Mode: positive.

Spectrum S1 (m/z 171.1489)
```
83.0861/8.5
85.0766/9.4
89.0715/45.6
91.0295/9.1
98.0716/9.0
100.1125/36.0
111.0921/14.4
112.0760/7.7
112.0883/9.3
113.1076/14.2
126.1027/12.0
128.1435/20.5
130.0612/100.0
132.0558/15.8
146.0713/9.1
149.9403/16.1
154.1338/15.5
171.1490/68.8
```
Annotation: Best ion formula, uncertain: C9H19N2O+. RT = 5.9 min

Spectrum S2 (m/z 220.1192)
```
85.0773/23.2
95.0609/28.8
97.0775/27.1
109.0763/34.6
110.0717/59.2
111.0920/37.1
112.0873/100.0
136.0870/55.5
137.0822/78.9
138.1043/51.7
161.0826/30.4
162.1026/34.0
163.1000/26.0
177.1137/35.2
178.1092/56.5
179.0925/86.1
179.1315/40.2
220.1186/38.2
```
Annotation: Best ion formula, uncertain: C10H14N5O+. (p = 0.69). RT = 6.0 min.
Annotated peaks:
220.1186 = C10H14N5O+ (precursor)
179.0925 = C8H11N4O+ (loss of C2H3N)
178.1092 = C8H12N5+ (loss of C2H2O)
162.1026 = C9H12N3+ (loss of CH2N2O)
161.0826 = C8H9N4+ (loss of C2H5NO)
137.0822 = C6H9N4+ (loss of C4H5NO)
136.0870 = C7H10N3+ (loss of C3H4N2O)
112.0873 = C5H10N3+ (loss of C5H4N2O)
111.0920 = C6H11N2+ (loss of C4H3N3O)
110.0717 = C5H8N3+ (loss of C5H6N2O)
109.0763 = C6H9N2+ (loss of C4H5N3O)
95.0609 = C5H7N2+ (loss of C5H7N3O)
85.0773 = C4H9N2+ (loss of C6H5N3O)

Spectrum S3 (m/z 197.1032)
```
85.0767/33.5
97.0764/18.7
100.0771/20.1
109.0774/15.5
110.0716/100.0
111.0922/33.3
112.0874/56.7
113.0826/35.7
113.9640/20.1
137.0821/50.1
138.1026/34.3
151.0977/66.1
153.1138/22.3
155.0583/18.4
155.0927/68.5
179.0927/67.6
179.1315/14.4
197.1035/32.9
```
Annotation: Likely formula C8H12N4O2 ([M+H]+, ion C8H13N4O2+). (p = 0.84). RT = 5.9 min.
Ranked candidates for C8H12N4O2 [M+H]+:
2-acetamido-3-(1H-imidazol-5-yl)propanamide, CC(=O)NC(Cc1cnc[nH]1)C(N)=O: 9%
N-acetyl-2-amino-3-(1H-imidazol-5-yl)propanamide, CC(=O)NC(=O)C(N)Cc1cnc[nH]1: 6%
CC(=N)NC(Cc1cnc[nH]1)C(=O)O (in silico): 3%
not listed: 82%
Annotated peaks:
197.1035 = C8H13N4O2+ (precursor)
179.0927 = C8H11N4O+ (loss of H2O)
155.0927 = C6H11N4O+ (loss of C2H2O)
153.1138 = C7H13N4+ (loss of CO2)
151.0977 = C7H11N4+ (loss of CH2O2)
138.1026 = C7H12N3+ (loss of CHNO2)
137.0821 = C6H9N4+ (loss of C2H4O2)
113.0826 = C4H9N4+ (loss of C4H4O2)
112.0874 = C5H10N3+ (loss of C3H3NO2)
111.0922 = C6H11N2+ (loss of C2H2N2O2)
110.0716 = C5H8N3+ (loss of C3H5NO2)
97.0764 = C5H9N2+ (loss of C3H4N2O2)
85.0767 = C4H9N2+ (loss of C4H4N2O2)

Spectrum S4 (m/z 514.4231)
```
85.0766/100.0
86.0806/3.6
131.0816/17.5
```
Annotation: Small ions: 131.0816 C5H11N2O2+, 85.0766 C4H9N2+. RT = 5.9 min

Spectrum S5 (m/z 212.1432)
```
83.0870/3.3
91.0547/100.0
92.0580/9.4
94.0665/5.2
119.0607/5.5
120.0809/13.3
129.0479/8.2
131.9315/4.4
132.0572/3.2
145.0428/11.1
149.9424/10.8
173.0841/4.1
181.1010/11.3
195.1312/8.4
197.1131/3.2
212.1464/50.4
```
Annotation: Losses from the precursor: CH5N to 181.1010. Small ions: 120.0809 C8H10N+, 91.0547 C7H7+. Tentative formulas, best first: C15H18N+ (score 0.27, explains 26%). RT = 7.7 min

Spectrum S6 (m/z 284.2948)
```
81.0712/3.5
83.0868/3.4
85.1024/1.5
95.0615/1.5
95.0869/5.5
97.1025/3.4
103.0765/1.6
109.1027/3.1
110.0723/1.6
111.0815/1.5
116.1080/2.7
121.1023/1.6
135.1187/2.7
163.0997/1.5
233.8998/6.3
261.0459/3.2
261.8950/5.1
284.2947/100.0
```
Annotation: Likely formula C18H37NO ([M+H]+, ion C18H38NO+). RT = 5.8 min

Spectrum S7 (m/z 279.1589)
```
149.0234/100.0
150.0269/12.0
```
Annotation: Tentatively Dibutyl phthalate, CCCCOC(=O)c1ccccc1C(=O)OCCCC or a related isomer (C16H22O4, [M+H]+). Likely class: Benzene and substituted derivatives. (p = 0.58). RT = 6.4 min.
Ranked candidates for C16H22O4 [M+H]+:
Dibutyl phthalate, CCCCOC(=O)c1ccccc1C(=O)OCCCC: 58%
Diisobutyl phthalate, CC(C)COC(=O)c1ccccc1C(=O)OCC(C)C: 8%
not listed: 34%
Annotated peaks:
149.0234 = C8H5O3+ (loss of C8H18O)

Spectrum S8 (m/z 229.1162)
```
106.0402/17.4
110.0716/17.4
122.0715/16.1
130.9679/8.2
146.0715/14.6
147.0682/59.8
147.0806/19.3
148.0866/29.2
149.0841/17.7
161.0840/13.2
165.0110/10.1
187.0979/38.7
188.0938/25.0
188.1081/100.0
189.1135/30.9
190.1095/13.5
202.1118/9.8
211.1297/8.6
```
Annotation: Small ions: 146.0715 C8H8N3+, 122.0715 C6H8N3+, 110.0716 C5H8N3+, 106.0402 C5H4N3+. RT = 7.0 min

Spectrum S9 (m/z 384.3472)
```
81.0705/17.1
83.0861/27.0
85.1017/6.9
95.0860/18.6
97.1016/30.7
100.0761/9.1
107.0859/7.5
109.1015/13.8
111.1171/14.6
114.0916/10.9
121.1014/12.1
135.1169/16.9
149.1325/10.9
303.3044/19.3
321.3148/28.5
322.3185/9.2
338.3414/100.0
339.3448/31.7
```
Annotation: Likely formula C23H45NO3 ([M+H]+, ion C23H46NO3+). RT = 5.9 min

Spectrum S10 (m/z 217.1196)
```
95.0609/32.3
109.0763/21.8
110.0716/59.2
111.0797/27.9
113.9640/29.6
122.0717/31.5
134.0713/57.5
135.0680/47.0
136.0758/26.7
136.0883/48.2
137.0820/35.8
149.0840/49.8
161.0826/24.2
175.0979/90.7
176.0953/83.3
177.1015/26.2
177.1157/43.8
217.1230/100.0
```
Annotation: Small ions: 161.0826 C8H9N4+, 134.0713 C7H8N3+, 122.0717 C6H8N3+, 110.0716 C5H8N3+, 109.0763 C6H9N2+, 95.0609 C5H7N2+. RT = 5.9 min

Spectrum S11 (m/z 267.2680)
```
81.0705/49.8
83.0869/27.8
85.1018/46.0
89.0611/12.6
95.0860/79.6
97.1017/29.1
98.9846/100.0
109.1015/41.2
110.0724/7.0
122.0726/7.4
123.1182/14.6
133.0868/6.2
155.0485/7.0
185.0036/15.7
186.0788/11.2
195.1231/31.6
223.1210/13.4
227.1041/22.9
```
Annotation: Ion formula C18H35O+; adduct and structure open. (p = 1.00). RT = 6.1 min.
Annotated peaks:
123.1182 = C9H15+ (loss of C9H20O)
109.1015 = C8H13+ (loss of C10H22O)
97.1017 = C7H13+ (loss of C11H22O)
95.0860 = C7H11+ (loss of C11H24O)
85.1018 = C6H13+ (loss of C12H22O)
81.0705 = C6H9+ (loss of C12H26O)

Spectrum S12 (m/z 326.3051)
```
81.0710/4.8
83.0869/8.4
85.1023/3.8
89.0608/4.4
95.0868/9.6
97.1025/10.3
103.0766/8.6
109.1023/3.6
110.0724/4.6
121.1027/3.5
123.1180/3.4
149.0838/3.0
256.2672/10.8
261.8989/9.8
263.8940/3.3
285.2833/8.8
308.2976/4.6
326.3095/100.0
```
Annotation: Unknown. RT = 6.1 min

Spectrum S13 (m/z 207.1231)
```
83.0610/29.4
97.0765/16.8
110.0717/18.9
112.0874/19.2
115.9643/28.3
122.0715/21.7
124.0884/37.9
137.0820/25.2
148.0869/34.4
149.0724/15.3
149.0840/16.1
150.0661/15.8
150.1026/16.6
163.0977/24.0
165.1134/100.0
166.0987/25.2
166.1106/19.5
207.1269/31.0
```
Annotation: Best ion formula, uncertain: C10H15N4O+. This spectrum alone may not be enough to confirm it. (p = 0.56). RT = 5.9 min.
Annotated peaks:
207.1269 = C10H15N4O+ (precursor)
166.1106 = C9H14N2O+•
166.0987 = C8H12N3O+ (loss of C2H3N)
165.1134 = C8H13N4+ (loss of C2H2O)
163.0977 = C8H11N4+ (loss of C2H4O)
150.1026 = C8H12N3+ (loss of C2H3NO)
150.0661 = C7H8N3O+ (loss of C3H7N)
149.0840 = C9H11NO+•
149.0724 = C8H9N2O+ (loss of C2H6N2)
148.0869 = C8H10N3+ (loss of C2H5NO)
137.0820 = C6H9N4+ (loss of C4H6O)
122.0715 = C6H8N3+ (loss of C4H7NO)
112.0874 = C5H10N3+ (loss of C5H5NO)
110.0717 = C5H8N3+ (loss of C5H7NO)
97.0765 = C5H9N2+ (loss of C5H6N2O)
83.0610 = C4H7N2+ (loss of C6H8N2O)

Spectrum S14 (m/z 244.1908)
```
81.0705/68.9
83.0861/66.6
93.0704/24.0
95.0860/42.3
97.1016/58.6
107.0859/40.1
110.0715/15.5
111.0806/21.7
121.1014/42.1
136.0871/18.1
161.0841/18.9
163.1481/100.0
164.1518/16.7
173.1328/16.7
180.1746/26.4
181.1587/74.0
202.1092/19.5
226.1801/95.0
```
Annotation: Likely formula C13H25NO3 ([M+H]+, ion C13H26NO3+). Likely class: Fatty Acyls. (p = 0.85). RT = 5.8 min.
Ranked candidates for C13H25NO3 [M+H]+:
13-amino-13-oxotridecanoic acid, NC(=O)CCCCCCCCCCCC(=O)O (in silico): 14%
not listed: 86%
Annotated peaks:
226.1801 = C13H24NO2+ (loss of H2O)
181.1587 = C12H21O+ (loss of CH5NO2)
180.1746 = C12H22N+ (loss of CH2O2 + H2O)
173.1328 = C13H17+ (loss of H9NO3)
163.1481 = C12H19+ (loss of CH7NO3)
121.1014 = C9H13+ (loss of C4H13NO3)
111.0806 = C7H11O+ (loss of C6H15NO2)
107.0859 = C8H11+ (loss of C5H15NO3)
97.1016 = C7H13+ (loss of C6H13NO3)
95.0860 = C7H11+ (loss of C6H15NO3)
93.0704 = C7H9+ (loss of C6H17NO3)
83.0861 = C6H11+ (loss of C7H15NO3)
81.0705 = C6H9+ (loss of C7H17NO3)

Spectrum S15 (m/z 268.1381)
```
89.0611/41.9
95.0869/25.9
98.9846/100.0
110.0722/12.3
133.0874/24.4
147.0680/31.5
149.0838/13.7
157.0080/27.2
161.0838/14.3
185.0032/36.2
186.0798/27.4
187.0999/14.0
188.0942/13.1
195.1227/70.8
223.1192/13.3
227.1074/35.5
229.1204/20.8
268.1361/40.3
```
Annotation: No annotation. RT = 6.5 min

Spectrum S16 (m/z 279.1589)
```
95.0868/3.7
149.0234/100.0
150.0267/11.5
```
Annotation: Tentatively Dibutyl phthalate, CCCCOC(=O)c1ccccc1C(=O)OCCCC or a related isomer (C16H22O4, [M+H]+). Likely class: Benzene and substituted derivatives. (p = 0.58). RT = 5.9 min.
Ranked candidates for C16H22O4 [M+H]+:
Dibutyl phthalate, CCCCOC(=O)c1ccccc1C(=O)OCCCC: 58%
Diisobutyl phthalate, CC(C)COC(=O)c1ccccc1C(=O)OCC(C)C: 8%
not listed: 34%
Annotated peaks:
149.0234 = C8H5O3+ (loss of C8H18O)

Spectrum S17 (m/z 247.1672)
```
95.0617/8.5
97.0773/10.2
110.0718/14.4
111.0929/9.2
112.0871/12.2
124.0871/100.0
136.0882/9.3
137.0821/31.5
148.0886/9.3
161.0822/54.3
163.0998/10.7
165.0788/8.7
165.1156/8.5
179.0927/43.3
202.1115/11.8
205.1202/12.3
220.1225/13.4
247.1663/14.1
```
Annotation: Best ion formula, uncertain: C12H19N6+. A better scan would help confirm this. (p = 0.60). RT = 5.9 min.
Annotated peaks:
247.1663 = C12H19N6+ (precursor)
205.1202 = C9H13N6+ (loss of C3H6)
161.0822 = C8H9N4+ (loss of C4H10N2)
137.0821 = C6H9N4+ (loss of C6H10N2)
136.0882 = C7H10N3+ (loss of C5H9N3)
124.0871 = C6H10N3+ (loss of C6H9N3)
112.0871 = C5H10N3+ (loss of C7H9N3)
111.0929 = C6H11N2+ (loss of C6H8N4)
110.0718 = C5H8N3+ (loss of C7H11N3)
97.0773 = C5H9N2+ (loss of C7H10N4)
95.0617 = C5H7N2+ (loss of C7H12N4)

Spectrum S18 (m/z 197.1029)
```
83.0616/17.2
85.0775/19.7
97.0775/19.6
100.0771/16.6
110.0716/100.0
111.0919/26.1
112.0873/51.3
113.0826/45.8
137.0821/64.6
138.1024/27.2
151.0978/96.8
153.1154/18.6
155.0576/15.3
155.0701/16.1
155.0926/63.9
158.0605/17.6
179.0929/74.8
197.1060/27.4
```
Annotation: Likely formula C8H12N4O2 ([M+H]+, ion C8H13N4O2+). (p = 0.84). RT = 6.7 min.
Ranked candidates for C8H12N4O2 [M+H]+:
2-acetamido-3-(1H-imidazol-5-yl)propanamide, CC(=O)NC(Cc1cnc[nH]1)C(N)=O: 9%
N-acetyl-2-amino-3-(1H-imidazol-5-yl)propanamide, CC(=O)NC(=O)C(N)Cc1cnc[nH]1: 6%
CC(=N)NC(Cc1cnc[nH]1)C(=O)O (in silico): 3%
not listed: 82%
Annotated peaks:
197.1060 = C8H13N4O2+ (precursor)
179.0929 = C8H11N4O+ (loss of H2O)
155.0926 = C6H11N4O+ (loss of C2H2O)
155.0701 = C6H9N3O2+•
155.0576 = C5H7N4O2+ (loss of C3H6)
151.0978 = C7H11N4+ (loss of CH2O2)
138.1024 = C7H12N3+ (loss of CHNO2)
137.0821 = C6H9N4+ (loss of C2H4O2)
113.0826 = C4H9N4+ (loss of C4H4O2)
112.0873 = C5H10N3+ (loss of C3H3NO2)
111.0919 = C6H11N2+ (loss of C2H2N2O2)
110.0716 = C5H8N3+ (loss of C3H5NO2)
83.0616 = C4H7N2+ (loss of C4H6N2O2)

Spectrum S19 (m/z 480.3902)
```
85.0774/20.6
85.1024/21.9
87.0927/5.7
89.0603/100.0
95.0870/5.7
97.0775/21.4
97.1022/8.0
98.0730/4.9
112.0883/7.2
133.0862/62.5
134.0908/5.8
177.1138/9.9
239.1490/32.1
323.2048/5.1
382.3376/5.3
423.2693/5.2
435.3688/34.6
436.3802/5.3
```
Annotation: Best ion formula, uncertain: C25H54NO7+. (p = 0.66). RT = 5.9 min.
Annotated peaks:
435.3688 = C24H51O6+ (loss of CH3NO)
239.1490 = C10H23O6+
97.1022 = C7H13+
85.1024 = C6H13+

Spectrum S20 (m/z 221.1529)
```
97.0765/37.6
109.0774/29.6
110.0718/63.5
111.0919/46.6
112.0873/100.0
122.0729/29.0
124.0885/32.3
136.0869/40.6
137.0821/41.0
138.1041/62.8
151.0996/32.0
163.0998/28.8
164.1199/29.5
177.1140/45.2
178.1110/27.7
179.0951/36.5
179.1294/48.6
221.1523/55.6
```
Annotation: Small ions: 112.0873 C5H10N3+, 110.0718 C5H8N3+. RT = 6.7 min

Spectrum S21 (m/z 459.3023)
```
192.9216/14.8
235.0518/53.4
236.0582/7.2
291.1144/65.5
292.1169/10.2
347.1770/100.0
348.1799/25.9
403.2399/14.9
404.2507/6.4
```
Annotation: Likely formula C28H43O3P ([M+H]+, ion C28H44O3P+). RT = 6.1 min

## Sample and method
Source given for the study: environmental samples
Mass spectrometer: Q Exactive
Study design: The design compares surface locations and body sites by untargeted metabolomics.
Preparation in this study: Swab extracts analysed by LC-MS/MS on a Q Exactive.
This injection: material: car surface swab; area: Driver
Dataset: MS Human habitat Group 3
